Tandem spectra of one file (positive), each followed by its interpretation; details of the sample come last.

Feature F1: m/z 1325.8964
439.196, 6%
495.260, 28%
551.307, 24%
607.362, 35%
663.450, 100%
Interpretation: Tentative composition C84H127O8P2+. Another ion of the same compound would help confirm this. Some main peaks are unassigned, so the spectrum may be mixed. Retention time: 20.9 min.

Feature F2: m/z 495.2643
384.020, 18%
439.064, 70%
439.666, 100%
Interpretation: Composition C30H40O4P+; not identified further. A better scan would help confirm this. Some main peaks are unassigned, so the spectrum may be mixed. Retention time: 21.0 min.

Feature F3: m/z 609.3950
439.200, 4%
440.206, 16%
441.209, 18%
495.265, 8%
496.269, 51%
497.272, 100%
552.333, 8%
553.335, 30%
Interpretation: Tentative composition C38H56O4P+. The selected precursor is its M+2 isotope peak. Retention time: 21.0 min.

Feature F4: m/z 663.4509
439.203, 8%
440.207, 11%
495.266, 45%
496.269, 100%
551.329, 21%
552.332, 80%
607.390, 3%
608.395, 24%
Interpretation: [M+H]+ of C42H63O4P, probably Tris(2,4-di-tert-butylphenyl)phosphate, CC(C)(C)c1ccc(OP(=O)(Oc2ccc(C(C)(C)C)cc2C(C)(C)C)Oc2ccc(C(C)(C)C)cc2C(C)(C)C)c(C(C)(C)C)c1. Retention time: 21.0 min.

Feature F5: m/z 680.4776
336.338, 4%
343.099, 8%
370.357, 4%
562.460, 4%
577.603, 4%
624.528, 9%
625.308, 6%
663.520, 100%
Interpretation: Tentative composition C42H67NO4P+. Another ion of the same compound would help confirm this. Some main peaks are unassigned, so the spectrum may be mixed. Retention time: 21.1 min.

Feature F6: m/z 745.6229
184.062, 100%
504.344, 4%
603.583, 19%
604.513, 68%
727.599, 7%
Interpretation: Tentative composition C42H86N2O6P+. A better scan would help confirm this. Retention time: 21.1 min.

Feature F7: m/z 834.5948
146.982, 45% C2H5NaO4P+
184.073, 5%
491.254, 4%
629.550, 26% C41H73O4+
651.531, 100%
775.524, 45% C43H77NaO8P+ loss of C3H9N
834.598, 24% precursor
Interpretation: Tentative composition C46H86NNaO8P+. Class: Glycerophospholipids. Retention time: 21.2 min.

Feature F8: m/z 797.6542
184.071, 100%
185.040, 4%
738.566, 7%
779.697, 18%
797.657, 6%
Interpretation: Tentative composition C46H90N2O6P+. A better scan would help confirm this. Some main peaks are unassigned, so the spectrum may be mixed. Retention time: 21.3 min.

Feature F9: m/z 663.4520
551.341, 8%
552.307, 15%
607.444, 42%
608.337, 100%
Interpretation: Composition C42H64O4P+; not identified further. A better scan would help confirm this. Some main peaks are unassigned, so the spectrum may be mixed. Retention time: 21.4 min.

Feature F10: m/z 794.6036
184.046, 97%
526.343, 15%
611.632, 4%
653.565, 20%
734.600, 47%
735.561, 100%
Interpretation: Tentative composition C46H85NO7P+. Retention time: 21.4 min.

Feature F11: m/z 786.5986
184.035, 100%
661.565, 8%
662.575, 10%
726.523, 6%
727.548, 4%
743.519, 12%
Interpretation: Tentative composition C44H85NO8P+. Retention time: 21.5 min.

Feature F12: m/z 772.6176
184.051, 100% C12H8O2+•
185.023, 11%
503.364, 4%
630.600, 5%
631.603, 11% C42H79O3+
Interpretation: Tentative composition C44H87NO7P+. A better scan would help confirm this. Retention time: 21.5 min.

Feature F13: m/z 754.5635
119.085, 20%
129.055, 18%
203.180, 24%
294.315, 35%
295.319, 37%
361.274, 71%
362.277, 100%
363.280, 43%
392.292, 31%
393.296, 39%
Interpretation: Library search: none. No formula scored well. By mass alone: 129.055 C6H9O3+, 119.085 C9H11+. Retention time: 21.7 min.

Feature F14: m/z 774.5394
184.052, 12%
414.253, 7%
481.226, 3%
633.546, 16%
651.582, 7%
731.532, 100% C42H77NaO6P+ loss of HNCO
Interpretation: Probably LPE 38:5, C43H78NO7P, as [M+Na]+. A better scan would help confirm this. Retention time: 21.7 min.

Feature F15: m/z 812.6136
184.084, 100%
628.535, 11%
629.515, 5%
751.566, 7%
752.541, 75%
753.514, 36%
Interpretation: Tentative composition C46H87NO8P+. A better scan would help confirm this. Retention time: 21.7 min.

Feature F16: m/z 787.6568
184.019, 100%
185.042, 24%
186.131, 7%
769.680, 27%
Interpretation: Tentative composition C45H90N2O6P+. The selected precursor is its M+2 isotope peak. Retention time: 21.8 min.

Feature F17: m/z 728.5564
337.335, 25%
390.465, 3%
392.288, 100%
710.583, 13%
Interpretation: Tentative composition C41H79NO7P+. Some main peaks are unassigned, so the spectrum may be mixed. Retention time: 21.9 min.

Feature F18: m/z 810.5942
146.982, 100% C2H5NaO4P+
184.073, 19%
467.253, 6% C23H41NaO6P+
605.550, 52% C39H73O4+
627.531, 73% C39H72NaO4+
751.523, 18% C41H77NaO8P+ loss of C3H9N
810.597, 7% precursor
Interpretation: Composition C44H86NNaO8P+; not identified further. A better scan would help confirm this. Retention time: 21.9 min.

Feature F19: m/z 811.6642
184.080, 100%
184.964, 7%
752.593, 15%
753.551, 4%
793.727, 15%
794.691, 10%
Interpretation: Tentative composition C47H92N2O6P+. A better scan would help confirm this. Retention time: 21.9 min.

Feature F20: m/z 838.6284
184.012, 100%
552.377, 3%
654.496, 8%
655.507, 5% C38H72O6P+
777.521, 5%
778.533, 55%
779.513, 28%
Interpretation: Tentative composition C48H89NO8P+. Retention time: 22.0 min.

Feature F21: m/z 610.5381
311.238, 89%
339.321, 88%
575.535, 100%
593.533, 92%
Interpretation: Composition C37H72NO5+; not identified further. A better scan would help confirm this. Retention time: 22.0 min.

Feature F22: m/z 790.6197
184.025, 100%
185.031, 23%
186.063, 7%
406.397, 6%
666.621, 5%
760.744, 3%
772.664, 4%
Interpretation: Tentative composition C44H87NO8P+. The selected precursor is its M+2 isotope peak. Retention time: 22.0 min.

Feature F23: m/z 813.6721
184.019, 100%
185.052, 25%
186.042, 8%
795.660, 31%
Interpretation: A weak lead: SM 42:3;O2, C47H91N2O6P, [M+H]+. The selected precursor is its M+2 isotope peak. Retention time: 22.1 min.

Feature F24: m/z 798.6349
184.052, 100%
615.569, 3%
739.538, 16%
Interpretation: A weak lead: PC 38:1, C46H90NO8P, [M+H-H2O]+. Retention time: 22.1 min.

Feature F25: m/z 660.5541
269.269, 3%
287.210, 8%
339.314, 78%
361.295, 10% C20H41O5+
625.543, 14% C41H71NO3+•
643.546, 100%
Interpretation: Composition C41H74NO5+; not identified further. Class: Glycerolipids. A better scan would help confirm this. Retention time: 22.1 min.

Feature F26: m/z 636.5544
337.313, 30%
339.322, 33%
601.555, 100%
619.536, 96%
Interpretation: Tentative composition C39H74NO5+. Some main peaks are unassigned, so the spectrum may be mixed. Retention time: 22.3 min.

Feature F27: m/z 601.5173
95.085, 24% C7H11+
109.101, 18% C8H13+
121.101, 14% C9H13+
123.117, 11% C9H15+
135.117, 12% C10H15+
149.133, 8% C11H17+
263.237, 16% C18H31O+
527.483, 11% C36H63O2+ loss of C3H6O2
545.494, 15% C36H65O3+ loss of C3H4O
601.520, 100% precursor
Interpretation: Tentative composition C39H69O4+. Retention time: 22.3 min.

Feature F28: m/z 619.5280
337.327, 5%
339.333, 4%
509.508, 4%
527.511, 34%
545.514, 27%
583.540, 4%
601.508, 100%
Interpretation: Reads as inorganic or metal-containing ion. Retention time: 22.3 min.

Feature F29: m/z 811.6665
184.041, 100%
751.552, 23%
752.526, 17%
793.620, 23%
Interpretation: Tentative composition C47H92N2O6P+. A better scan would help confirm this. Retention time: 22.4 min.

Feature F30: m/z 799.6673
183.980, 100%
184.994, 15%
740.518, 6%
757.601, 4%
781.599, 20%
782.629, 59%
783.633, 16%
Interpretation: Composition C46H92N2O6P+; not identified further. A better scan would help confirm this. Retention time: 22.4 min.

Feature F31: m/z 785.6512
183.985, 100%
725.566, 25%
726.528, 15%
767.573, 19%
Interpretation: Tentative composition C45H90N2O6P+. A better scan would help confirm this. Some main peaks are unassigned, so the spectrum may be mixed. Retention time: 22.4 min.

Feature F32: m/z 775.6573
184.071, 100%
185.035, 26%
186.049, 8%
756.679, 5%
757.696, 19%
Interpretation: Tentative composition C44H90N2O6P+. The selected precursor is its M+2 isotope peak. Retention time: 22.5 min.

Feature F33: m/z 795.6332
146.982, 18% C2H5NaO4P+
572.577, 3%
612.569, 100%
613.573, 37%
736.561, 34% C41H80NNaO6P+ loss of C3H9N
737.565, 14%
Interpretation: Likely formula C44H89N2O6P ([M+Na]+, ion C44H89N2NaO6P+). Class: Sphingolipids. Retention time: 22.5 min.

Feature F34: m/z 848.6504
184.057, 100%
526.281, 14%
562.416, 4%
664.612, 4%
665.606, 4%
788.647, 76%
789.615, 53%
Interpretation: Tentative composition C50H91NO7P+. A better scan would help confirm this. Retention time: 22.5 min.

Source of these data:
Source: Homo sapiens
Run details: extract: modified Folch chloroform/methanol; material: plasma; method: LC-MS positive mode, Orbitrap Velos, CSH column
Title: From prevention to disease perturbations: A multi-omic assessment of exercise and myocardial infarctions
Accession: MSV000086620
